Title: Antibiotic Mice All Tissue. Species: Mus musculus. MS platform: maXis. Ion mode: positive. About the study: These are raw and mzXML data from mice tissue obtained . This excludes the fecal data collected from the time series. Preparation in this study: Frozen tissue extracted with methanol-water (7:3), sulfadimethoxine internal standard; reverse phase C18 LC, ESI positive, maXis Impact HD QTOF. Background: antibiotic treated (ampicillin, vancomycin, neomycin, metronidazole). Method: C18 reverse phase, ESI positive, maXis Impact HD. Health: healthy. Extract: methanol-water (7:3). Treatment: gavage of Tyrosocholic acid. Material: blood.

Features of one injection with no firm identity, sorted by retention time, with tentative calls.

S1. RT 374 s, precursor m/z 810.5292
810.5281 (53)[C44H77NO10P+ (precursor)]  627.4538 (84)  520.3488 (49)  494.3199 (68)[C24H49NO7P+]  485.2432 (51)  328.1994 (54)  228.1415 (45)  226.1222 (55)[C15H16NO+]  193.1051 (45)[C8H17O5+]  185.1397 (60)
185.0727 (86)  184.0719 (999)  181.0962 (60)  159.0905 (138)  135.0791 (66)[C9H11O+]  110.0709 (98)  104.1067 (95)[C5H14NO+]  86.0954 (118)[C5H12N+]
Call: Ion C44H77NO10P+, likely [M+H]+ of C44H76NO10P; structure open.
Candidates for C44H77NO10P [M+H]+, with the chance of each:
- CCCCCCC=CCCCCCCCC(=O)OCC(COP(=O)(O)OCC[N+](C)(C)C)OC(=O)CCCC=CCC1C=CC(=O)C1C=CC(O)CCCCC: 0.16
- CCCCCCCCCCCCCCCC(=O)OCC(COP(=O)(O)OCC[N+](C)(C)C)OC(=O)CCCC=CCC1C=CC(=O)C1=CC1OC1CCCCC: 0.12
- CCCCC=CCCC1C=CC(=O)C1=CC1OC1CCCC(=O)OC(COC(=O)CCCCCCCCCCCCCCC)COP(=O)(O)OCC[N+](C)(C)C: 0.07
- CCCCCCC=CCCCCCCCC(=O)OC(COC(=O)CCCC=CCC1C=CC(=O)C1C=CC(O)CCCCC)COP(=O)(O)OCC[N+](C)(C)C: 0.05
- CCCCCC(=O)C=CC=CCCCCCCCC(=O)OCC(COP(=O)(O)OCC[N+](C)(C)C)OC(=O)CCCCCCCCc1oc(CCC)c(C)c1C: 0.04
- not listed: 0.56

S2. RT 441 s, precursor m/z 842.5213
842.5222 (45)[C44H77NO12P+ (precursor)]  655.5663 (23)  547.3589 (34)  546.3566 (104)[C28H53NO7P+]  546.3141 (27)  488.2792 (23)  488.2344 (23)  487.2774 (36)  185.0760 (118)  184.0728 (999)
104.1069 (60)[C5H14NO+]
Call: Best ion formula, uncertain: C44H77NO12P+.
Candidates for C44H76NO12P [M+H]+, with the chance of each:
- CCCCCC(O)C=CC1C(O)CC(O)C1CC=CCC(=O)OCC(COP(=O)([O-])OCC[N+](C)(C)C)OC(=O)CCCCCCCCc1oc(CCC)c(C)c1C: 0.13
- CCCCCC(O)C=CC1C(O)CC(O)C1CC=CCC(=O)OC(COC(=O)CCCCCCCCc1oc(CCC)c(C)c1C)COP(=O)([O-])OCC[N+](C)(C)C: 0.11
- not listed: 0.76

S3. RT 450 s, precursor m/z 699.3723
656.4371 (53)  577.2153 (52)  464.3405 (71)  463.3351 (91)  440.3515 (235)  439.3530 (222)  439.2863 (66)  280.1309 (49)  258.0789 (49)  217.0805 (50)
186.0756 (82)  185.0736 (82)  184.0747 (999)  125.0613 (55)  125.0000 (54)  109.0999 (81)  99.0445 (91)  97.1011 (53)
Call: Formula candidates: C38H50F3N4O5+ 0.41. Low-mass fragments fit 99.0445 C5H7O2+, 97.1011 C7H13+.

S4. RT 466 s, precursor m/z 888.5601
886.5720 (41)  885.5162 (54)  870.4937 (48)  852.5352 (43)[C46H79NO11P+ loss of 2 H2O]  669.4623 (39)  629.5340 (40)  628.5313 (82)[C40H70NO4+]  627.5305 (126)[C41H71O4+]  475.3303 (39)  395.3136 (44)[C24H43O4+]
341.3003 (102)  341.2688 (53)[C20H37O4+]  310.1646 (40)  283.9966 (56)[C10H7NO7P+]  184.0717 (999)  134.1021 (38)  86.0953 (39)  83.0480 (47)[C5H7O+]
Call: Best ion formula, uncertain: C46H83NO13P+.

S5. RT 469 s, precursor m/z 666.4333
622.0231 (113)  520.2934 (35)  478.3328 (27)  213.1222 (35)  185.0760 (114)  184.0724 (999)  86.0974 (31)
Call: Tentatively the lipid PC 25:1;O2 (C33H64NO10P, [M+H]+).

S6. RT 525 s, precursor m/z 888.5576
888.5532 (54)[C46H83NO13P+ (precursor)]  854.5397 (54)  629.5385 (48)  627.5327 (183)[C41H71O4+]  604.5380 (67)[C35H75NO4P+]  560.9750 (55)  506.3432 (54)  343.3021 (48)  342.3026 (65)  284.9939 (69)
284.0006 (141)[C3H11NO12P+]  268.0031 (104)  263.0814 (43)[C14H16O3P+]  203.1777 (88)[C15H23+]  184.0723 (999)  160.0597 (48)[C6H10NO4+]  147.1185 (65)  81.0661 (50)
Call: Best ion formula, uncertain: C46H83NO13P+.

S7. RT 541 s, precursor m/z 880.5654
834.5042 (43)  827.5095 (39)  819.4713 (66)  804.4698 (44)  580.4207 (42)[C33H58NO7+]  579.5500 (57)[C41H71O+]  577.5322 (44)  576.5182 (43)[C33H70NO6+]  564.2365 (49)  418.3211 (44)
341.3104 (50)  305.9804 (115)  293.2225 (40)[C15H34O3P+]  283.9984 (199)  282.9919 (41)  267.9955 (141)  184.0730 (999)
Call: Best ion formula, uncertain: C48H83NO11P+.

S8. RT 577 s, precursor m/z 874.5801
874.5753 (60)[C46H85NO12P+ (precursor)]  636.4612 (57)[C33H67NO8P+]  599.5181 (69)  578.5335 (62)  578.2619 (58)  577.5194 (128)[C37H69O4+]  575.5021 (61)[C37H67O4+]  326.9986 (57)  322.0091 (81)[C13H9NO7P+]  285.0040 (55)
284.0063 (366)[C11H9O7P+•]  279.2249 (55)  268.0139 (103)  184.0726 (999)  183.9174 (56)  163.1432 (98)  109.0983 (71)  104.1066 (57)[C5H14NO+]
Call: Ion C46H85NO12P+, likely [M+H]+ of C46H84NO12P; structure open.
